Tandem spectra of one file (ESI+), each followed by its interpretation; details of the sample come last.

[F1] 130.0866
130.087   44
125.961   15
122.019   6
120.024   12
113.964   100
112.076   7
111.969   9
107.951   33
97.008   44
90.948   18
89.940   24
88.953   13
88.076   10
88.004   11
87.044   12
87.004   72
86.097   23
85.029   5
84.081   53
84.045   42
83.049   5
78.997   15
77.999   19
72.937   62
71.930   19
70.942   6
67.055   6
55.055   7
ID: Ion C6H12NO2+, likely [M+H]+ of C6H11NO2; structure open. Much of the strong signal is not assigned to this ion. Elutes at 9 s.

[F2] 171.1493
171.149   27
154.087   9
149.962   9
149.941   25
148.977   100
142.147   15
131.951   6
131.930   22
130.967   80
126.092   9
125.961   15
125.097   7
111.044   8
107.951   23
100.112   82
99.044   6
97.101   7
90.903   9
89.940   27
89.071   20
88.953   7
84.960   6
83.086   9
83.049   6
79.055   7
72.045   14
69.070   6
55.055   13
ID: Ion C9H19N2O+, likely [M+H]+ of C9H18N2O; structure open. Much of the strong signal is not assigned to this ion. Elutes at 9 s.

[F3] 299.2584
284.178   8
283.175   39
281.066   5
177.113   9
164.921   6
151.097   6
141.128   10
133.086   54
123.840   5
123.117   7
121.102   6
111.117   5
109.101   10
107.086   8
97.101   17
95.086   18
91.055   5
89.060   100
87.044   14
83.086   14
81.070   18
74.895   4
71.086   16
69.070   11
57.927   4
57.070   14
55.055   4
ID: Ion C18H35O3+, likely [M+H]+ of C18H34O3; structure open. Elutes at 11 s.
Assigned peaks: 141.128 C9H17O+; 123.117 C9H15+; 121.102 C9H13+; 111.117 C8H15+; 109.101 C8H13+; 107.086 C8H11+; 97.101 C7H13+; 95.086 C7H11+; 91.055 C7H7+; 87.044 C4H7O2+; 83.086 C6H11+; 81.070 C6H9+; 71.086 C5H11+; 69.070 C5H9+; 57.070 C4H9+; 55.055 C4H7+

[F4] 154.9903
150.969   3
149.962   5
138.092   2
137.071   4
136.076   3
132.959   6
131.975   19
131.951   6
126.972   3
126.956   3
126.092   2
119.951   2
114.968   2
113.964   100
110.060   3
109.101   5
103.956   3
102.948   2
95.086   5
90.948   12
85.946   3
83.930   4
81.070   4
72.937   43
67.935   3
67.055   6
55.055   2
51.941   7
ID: Reads as inorganic or metal-containing ion. Elutes at 11 s.

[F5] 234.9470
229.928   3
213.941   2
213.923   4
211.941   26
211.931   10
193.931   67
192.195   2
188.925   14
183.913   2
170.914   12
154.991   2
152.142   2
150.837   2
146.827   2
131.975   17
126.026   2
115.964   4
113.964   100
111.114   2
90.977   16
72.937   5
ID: Reads as inorganic or metal-containing ion. Elutes at 11 s.

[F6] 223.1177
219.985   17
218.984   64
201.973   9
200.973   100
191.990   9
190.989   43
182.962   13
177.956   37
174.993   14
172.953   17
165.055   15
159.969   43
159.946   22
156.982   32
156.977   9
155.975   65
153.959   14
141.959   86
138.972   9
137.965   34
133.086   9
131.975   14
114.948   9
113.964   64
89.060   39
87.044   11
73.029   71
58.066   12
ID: Composition C9H19O6+; not identified further. A better scan would help confirm this. Much of the strong signal is not assigned to this ion. Elutes at 12 s.

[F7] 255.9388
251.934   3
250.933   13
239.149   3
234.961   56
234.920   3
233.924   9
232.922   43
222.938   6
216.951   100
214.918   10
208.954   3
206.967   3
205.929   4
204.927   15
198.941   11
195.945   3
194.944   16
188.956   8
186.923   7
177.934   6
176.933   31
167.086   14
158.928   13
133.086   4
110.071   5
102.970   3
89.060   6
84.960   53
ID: Reads as inorganic or metal-containing ion. Elutes at 12 s.

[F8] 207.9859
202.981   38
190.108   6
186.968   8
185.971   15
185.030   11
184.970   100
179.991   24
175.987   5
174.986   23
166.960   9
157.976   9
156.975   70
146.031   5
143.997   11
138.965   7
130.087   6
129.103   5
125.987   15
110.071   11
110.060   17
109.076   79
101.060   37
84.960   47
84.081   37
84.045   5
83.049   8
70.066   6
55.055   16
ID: Reads as inorganic or metal-containing ion. A better scan would help confirm this. Elutes at 12 s.

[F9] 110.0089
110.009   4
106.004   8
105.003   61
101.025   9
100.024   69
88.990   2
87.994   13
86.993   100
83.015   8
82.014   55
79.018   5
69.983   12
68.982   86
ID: Likely magnesium adduct ion: MgC3H4NO2+. Elutes at 13 s.

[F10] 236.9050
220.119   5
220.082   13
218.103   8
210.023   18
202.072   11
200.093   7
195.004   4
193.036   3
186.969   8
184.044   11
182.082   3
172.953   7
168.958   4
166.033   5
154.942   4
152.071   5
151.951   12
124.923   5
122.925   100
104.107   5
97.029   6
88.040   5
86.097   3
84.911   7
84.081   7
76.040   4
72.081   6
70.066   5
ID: No confident formula. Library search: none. Elutes at 13 s.

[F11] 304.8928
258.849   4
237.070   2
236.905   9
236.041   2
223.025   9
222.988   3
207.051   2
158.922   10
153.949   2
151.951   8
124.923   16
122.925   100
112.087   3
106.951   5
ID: Reads as inorganic or metal-containing ion. Elutes at 14 s.

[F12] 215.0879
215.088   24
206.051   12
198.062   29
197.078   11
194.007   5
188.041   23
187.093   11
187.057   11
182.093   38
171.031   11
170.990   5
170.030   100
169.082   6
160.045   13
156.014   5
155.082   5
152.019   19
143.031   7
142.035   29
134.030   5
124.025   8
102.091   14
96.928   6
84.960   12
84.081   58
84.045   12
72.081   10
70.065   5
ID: Precursor loses NH3 to 198.062, H2O to 197.078, CO to 187.093, C2H7N to 170.030. No confident formula. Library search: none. Elutes at 14 s.

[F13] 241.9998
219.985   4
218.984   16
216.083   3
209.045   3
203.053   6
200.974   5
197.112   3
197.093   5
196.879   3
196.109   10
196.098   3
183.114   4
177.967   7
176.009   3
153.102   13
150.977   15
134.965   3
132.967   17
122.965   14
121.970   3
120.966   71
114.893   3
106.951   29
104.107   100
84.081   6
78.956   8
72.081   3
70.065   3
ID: Reads as inorganic or metal-containing ion. A better scan would help confirm this. Elutes at 14 s.

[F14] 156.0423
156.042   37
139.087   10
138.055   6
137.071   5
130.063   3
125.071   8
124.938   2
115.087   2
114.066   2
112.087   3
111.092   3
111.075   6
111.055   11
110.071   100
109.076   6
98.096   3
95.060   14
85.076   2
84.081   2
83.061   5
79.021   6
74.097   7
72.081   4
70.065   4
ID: Tentative composition C3H11NO4P+. The call may need more than this one scan. Much of the strong signal is not assigned to this ion. Elutes at 15 s.

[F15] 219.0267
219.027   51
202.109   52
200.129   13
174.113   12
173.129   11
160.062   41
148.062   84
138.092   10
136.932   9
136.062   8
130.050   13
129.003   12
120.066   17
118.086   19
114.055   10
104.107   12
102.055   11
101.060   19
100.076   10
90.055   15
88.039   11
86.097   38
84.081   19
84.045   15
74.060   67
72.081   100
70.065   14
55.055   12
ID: Low-mass fragments fit 130.050 C5H8NO3+, 114.055 C5H8NO2+, 102.055 C4H8NO2+, 90.055 C3H8NO2+, 88.039 C3H6NO2+, 84.045 C4H6NO+, 74.060 C3H8NO+, 70.065 C4H8N+. No confident formula. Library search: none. Elutes at 15 s.

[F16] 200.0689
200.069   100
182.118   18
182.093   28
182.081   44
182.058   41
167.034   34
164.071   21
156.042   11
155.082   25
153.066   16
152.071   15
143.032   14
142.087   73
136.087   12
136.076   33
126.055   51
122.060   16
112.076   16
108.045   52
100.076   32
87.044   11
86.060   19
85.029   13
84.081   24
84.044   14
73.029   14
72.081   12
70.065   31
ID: Precursor loses H2O to 182.058. Low-mass fragments fit 152.071 C8H10NO2+, 136.087 C7H10N3+, 136.076 C8H10NO+, 126.055 C6H8NO2+, 122.060 C7H8NO+, 112.076 C6H10NO+, 108.045 C6H6NO+, 86.060 C4H8NO+, 85.029 C4H5O2+, 84.044 C4H6NO+, 73.029 C3H5O2+, 72.081 C4H10N+, 70.065 C4H8N+. No confident formula. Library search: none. Elutes at 16 s.

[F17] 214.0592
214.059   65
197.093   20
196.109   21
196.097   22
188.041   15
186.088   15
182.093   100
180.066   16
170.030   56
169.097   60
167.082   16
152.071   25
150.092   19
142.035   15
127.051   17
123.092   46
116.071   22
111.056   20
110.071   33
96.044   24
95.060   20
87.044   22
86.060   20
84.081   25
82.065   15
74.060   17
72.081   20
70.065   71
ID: Tentative composition C6H13KN3O3+. A better scan would help confirm this. Elutes at 17 s.

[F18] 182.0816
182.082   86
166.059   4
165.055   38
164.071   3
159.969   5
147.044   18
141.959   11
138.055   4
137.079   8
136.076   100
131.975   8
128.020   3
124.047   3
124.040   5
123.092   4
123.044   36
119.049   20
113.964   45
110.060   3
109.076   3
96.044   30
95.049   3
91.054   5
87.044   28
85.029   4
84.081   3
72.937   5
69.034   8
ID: Tentatively Tyrosine, NC(Cc1ccc(O)cc1)C(=O)O (C9H11NO3, [M+H]+). Elutes at 18 s.
Candidates for C9H11NO3 [M+H]+, with the chance of each: 0.68 Tyrosine, NC(Cc1ccc(O)cc1)C(=O)O; 0.32 not listed
Assigned peaks: 182.082 C9H12NO3+ precursor; 165.055 C9H9O3+ (loss of NH3); 147.044 C9H7O2+ (loss of H2O + NH3); 136.076 C8H10NO+ (loss of CH2O2); 124.040 C6H6NO2+ (loss of C3H6O); 123.044 C7H7O2+ (loss of C2H5NO); 119.049 C8H7O+ (loss of CH5NO2); 96.044 C5H6NO+ (loss of C4H6O2); 91.054 C7H7+ (loss of C2H5NO3); 87.044 C4H7O2+ (loss of C5H5NO); 69.034 C4H5O+

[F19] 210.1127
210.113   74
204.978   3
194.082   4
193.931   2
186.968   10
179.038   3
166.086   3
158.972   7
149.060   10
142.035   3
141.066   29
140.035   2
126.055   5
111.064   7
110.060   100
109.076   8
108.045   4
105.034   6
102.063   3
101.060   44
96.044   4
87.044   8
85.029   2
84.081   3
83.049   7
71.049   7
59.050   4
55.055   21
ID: Ion C11H16NO3+, likely [M+H]+ of C11H15NO3; structure open. Elutes at 18 s.
Assigned peaks: 210.113 C11H16NO3+ precursor; 149.060 C9H9O2+ (loss of C2H7NO); 126.055 C6H8NO2+ (loss of C5H8O); 110.060 C6H8NO+; 105.034 C7H5O+; 101.060 C5H9O2+; 87.044 C4H7O2+; 83.049 C5H7O+; 71.049 C4H7O+; 55.055 C4H7+

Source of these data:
Sample origin: Homo sapiens
MS platform: Q Exactive
Study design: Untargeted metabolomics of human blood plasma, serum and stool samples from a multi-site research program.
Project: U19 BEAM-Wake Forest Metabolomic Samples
